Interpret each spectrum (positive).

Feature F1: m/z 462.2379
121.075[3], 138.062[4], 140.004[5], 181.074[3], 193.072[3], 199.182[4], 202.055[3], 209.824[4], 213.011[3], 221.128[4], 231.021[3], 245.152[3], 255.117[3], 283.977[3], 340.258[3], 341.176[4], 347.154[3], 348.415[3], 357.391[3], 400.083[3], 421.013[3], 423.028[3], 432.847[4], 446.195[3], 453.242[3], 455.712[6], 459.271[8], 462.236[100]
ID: Best ion formula, uncertain: C25H33N3NaO4+. This ion alone may not settle the call. Retention time: 159 s.

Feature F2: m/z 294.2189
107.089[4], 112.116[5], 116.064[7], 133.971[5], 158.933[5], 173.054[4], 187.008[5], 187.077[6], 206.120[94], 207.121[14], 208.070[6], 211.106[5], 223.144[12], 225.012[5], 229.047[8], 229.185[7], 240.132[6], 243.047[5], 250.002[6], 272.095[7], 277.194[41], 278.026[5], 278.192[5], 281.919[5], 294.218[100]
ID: Best ion formula, uncertain: C16H28N3O2+. This scan alone may not settle the call. Retention time: 160 s.

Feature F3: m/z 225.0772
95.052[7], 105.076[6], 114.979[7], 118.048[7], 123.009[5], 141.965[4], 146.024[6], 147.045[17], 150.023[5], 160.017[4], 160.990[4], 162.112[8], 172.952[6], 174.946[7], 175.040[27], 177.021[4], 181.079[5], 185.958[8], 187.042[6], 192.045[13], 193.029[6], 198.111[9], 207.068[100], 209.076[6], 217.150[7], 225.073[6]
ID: Ion C11H13O5+, likely [M+H]+ of C11H12O5; structure open. Retention time: 162 s.

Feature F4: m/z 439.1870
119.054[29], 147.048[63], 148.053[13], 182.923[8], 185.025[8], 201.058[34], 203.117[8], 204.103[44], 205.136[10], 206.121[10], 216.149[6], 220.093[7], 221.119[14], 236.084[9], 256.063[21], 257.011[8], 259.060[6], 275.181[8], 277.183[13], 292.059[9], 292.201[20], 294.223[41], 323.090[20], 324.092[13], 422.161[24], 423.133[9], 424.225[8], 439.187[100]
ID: Best ion formula, uncertain: C24H27N2O6+. This scan alone may not settle the call. Retention time: 165 s.

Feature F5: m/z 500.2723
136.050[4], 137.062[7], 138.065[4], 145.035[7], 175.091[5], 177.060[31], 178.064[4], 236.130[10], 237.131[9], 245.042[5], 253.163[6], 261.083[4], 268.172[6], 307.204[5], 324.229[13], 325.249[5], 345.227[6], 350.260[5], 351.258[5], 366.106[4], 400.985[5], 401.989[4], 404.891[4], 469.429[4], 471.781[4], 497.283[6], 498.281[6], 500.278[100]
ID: The ion is C27H38N3O6+. This scan alone may not settle the call. Retention time: 167 s.

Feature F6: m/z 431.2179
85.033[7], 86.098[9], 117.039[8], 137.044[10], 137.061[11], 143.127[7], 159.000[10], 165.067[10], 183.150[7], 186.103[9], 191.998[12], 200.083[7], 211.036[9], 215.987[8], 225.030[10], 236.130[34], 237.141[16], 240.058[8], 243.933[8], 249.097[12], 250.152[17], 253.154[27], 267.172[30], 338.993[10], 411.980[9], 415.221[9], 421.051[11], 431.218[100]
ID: Best ion formula, uncertain: C23H31N2O6+. This scan alone may not settle the call. Retention time: 170 s.

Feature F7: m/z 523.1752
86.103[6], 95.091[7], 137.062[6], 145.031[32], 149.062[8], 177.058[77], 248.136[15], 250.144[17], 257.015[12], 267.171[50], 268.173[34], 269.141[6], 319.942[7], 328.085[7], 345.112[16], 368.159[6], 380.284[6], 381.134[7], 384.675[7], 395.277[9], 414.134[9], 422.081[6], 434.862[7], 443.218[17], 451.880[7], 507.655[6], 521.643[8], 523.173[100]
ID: Ion C24H31N2O9S+, likely [M+H]+ of C24H30N2O9S; structure open. This scan alone may not settle the call. Retention time: 175 s.
Ranked candidates for C24H30N2O9S [M+H]+: COc1cc(CCC(=O)NCCCCNC(=O)C=Cc2ccc(OS(=O)(=O)O)c(OC)c2)ccc1O (in silico) 17% | not listed 83%
Peak assignments: 145.031 C6H9O2S+ | 177.058 C7H13O3S+ | 250.144 C14H20NO3+ | 267.171 C14H23N2O3+ | 268.173 C15H26NOS+ | 328.085 C14H18NO6S+ (loss of C10H13NO3) | 443.218 C24H31N2O6+ (loss of SO3) | 523.173 precursor

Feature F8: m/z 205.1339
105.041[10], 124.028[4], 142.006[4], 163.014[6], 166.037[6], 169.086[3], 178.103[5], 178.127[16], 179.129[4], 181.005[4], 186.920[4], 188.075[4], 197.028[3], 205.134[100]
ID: Best ion formula, uncertain: C12H17N2O+. This scan alone may not settle the call. Retention time: 181 s.

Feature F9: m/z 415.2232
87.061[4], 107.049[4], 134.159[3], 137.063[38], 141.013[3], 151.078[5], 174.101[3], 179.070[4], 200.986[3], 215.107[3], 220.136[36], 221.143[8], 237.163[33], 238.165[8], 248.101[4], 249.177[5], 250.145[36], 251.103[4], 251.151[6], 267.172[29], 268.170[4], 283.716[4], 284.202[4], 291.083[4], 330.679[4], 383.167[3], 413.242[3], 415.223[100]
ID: Ion C23H31N2O5+, likely [M+H]+ of C23H30N2O5; structure open. Retention time: 183 s.

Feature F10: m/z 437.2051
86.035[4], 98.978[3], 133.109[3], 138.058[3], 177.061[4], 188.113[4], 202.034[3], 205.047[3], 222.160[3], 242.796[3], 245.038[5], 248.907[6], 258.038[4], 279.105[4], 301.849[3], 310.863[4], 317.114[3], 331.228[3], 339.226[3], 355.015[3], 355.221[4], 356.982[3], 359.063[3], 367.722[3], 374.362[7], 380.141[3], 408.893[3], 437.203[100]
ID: Best ion formula, uncertain: C23H30N2NaO5+. This scan alone may not settle the call. Retention time: 184 s.

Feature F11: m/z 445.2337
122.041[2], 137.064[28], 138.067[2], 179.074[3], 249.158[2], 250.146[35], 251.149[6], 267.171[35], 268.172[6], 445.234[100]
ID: Tentatively JBIR-94, COc1cc(CCC(=O)NCCCCNC(=O)CCc2ccc(O)c(OC)c2)ccc1O (C24H32N2O6, [M+H]+). Class: Phenols. Retention time: 187 s.
Ranked candidates for C24H32N2O6 [M+H]+: JBIR-94, COc1cc(CCC(=O)NCCCCNC(=O)CCc2ccc(O)c(OC)c2)ccc1O 67% | not listed 33%
Peak assignments: 267.171 C14H23N2O3+ (loss of C10H10O3) | 445.234 precursor

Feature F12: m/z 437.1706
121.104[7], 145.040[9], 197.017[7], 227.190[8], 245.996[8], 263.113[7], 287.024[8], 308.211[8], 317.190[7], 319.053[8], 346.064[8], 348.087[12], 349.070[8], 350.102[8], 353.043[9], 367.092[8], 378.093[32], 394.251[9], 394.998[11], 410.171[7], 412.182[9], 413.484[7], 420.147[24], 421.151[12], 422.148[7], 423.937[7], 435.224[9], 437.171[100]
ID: Best ion formula, uncertain: C24H25N2O6+. This scan alone may not settle the call. Retention time: 190 s.

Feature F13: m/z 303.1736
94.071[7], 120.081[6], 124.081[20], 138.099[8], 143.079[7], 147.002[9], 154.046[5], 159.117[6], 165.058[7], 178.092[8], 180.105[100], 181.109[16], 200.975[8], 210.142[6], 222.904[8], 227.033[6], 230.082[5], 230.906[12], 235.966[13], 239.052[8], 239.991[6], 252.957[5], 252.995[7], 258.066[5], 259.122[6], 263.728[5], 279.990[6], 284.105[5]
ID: Unknown. Retention time: 197 s.

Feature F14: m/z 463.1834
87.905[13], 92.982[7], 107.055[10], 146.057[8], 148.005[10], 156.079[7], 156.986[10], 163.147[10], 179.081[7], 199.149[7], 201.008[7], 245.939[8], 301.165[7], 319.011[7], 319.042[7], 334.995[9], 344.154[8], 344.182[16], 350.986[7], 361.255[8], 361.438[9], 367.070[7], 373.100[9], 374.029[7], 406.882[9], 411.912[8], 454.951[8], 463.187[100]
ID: Best ion formula, uncertain: C24H28N2NaO6+. This scan alone may not settle the call. Retention time: 203 s.

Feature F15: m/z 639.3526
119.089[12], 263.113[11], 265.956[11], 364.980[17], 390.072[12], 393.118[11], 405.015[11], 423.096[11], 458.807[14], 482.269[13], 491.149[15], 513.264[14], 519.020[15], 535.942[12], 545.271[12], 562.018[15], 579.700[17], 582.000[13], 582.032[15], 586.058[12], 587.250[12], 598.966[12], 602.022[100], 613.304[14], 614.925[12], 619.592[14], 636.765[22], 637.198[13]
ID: Best ion formula, uncertain: C35H52NaO9+. This ion alone may not settle the call. Much of the strong signal is not assigned to this ion. Retention time: 203 s.

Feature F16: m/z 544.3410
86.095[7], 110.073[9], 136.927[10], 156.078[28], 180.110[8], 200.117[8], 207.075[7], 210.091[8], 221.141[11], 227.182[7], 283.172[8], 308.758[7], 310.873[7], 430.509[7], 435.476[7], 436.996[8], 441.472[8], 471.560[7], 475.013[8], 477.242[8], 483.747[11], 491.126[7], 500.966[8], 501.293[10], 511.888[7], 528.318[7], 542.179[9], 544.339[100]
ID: Best ion formula, uncertain: C30H46N3O6+. This scan alone may not settle the call. Retention time: 206 s.

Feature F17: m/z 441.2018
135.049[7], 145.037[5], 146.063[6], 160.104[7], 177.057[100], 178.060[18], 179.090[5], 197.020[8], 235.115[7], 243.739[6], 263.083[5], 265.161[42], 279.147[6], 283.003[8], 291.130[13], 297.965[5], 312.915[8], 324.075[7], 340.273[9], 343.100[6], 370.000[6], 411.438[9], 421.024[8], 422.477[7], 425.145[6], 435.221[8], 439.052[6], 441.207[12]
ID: Ion C24H29N2O6+, likely [M+H]+ of C24H28N2O6; structure open. Retention time: 209 s.
Ranked candidates for C24H28N2O6 [M+H]+: Diferuloyl putrescine, COc1cc(C=CC(=O)NCCCCNC(=O)C=Cc2ccc(O)c(OC)c2)ccc1O 16% | not listed 84%
Peak assignments: 197.020 C7H5N2O5+ | 263.083 C16H11N2O2+ (loss of C8H18O4) | 441.207 precursor

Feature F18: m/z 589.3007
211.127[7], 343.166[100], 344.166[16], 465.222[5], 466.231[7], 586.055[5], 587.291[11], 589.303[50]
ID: Tentatively C=CC1=C(C)C(CC2=NC(=Cc3[nH]c(CC4NC(=O)C(C)=C4CC)c(C)c3CCC(=O)O)C(CCC(=O)O)=C2C)NC1=O (C33H40N4O6, [M+H]+). This scan alone may not settle the call. Retention time: 216 s.
Ranked candidates for C33H40N4O6 [M+H]+: C=CC1=C(C)C(CC2=NC(=Cc3[nH]c(CC4NC(=O)C(C)=C4CC)c(C)c3CCC(=O)O)C(CCC(=O)O)=C2C)NC1=O 54% | not listed 46%
Peak assignments: 343.166 C19H23N2O4+ | 344.166 C23H22NO2+ | 466.231 C26H32N3O5+ (loss of C7H9NO) | 589.303 precursor

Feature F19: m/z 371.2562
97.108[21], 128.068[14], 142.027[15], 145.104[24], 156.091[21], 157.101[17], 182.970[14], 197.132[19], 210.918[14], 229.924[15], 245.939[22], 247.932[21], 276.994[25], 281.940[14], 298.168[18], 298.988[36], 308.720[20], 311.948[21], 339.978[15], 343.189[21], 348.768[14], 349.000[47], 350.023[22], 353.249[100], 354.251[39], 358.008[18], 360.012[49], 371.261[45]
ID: The ion is C24H35O3+. This scan alone may not settle the call. Much of the strong signal is not assigned to this ion. Retention time: 217 s.

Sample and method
Source: Homo sapiens
Instrument: impact
Preparation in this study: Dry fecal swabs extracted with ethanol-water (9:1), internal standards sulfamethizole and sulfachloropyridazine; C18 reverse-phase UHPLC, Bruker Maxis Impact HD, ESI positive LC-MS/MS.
Sample metadata: method: C18 reverse phase, ESI positive, Maxis Impact HD; extract: ethanol-water (9:1); material: feces; clinical group: healthy; time: day 6
Project: Malawi Legume Study
Keywords: Stool, metabolomics
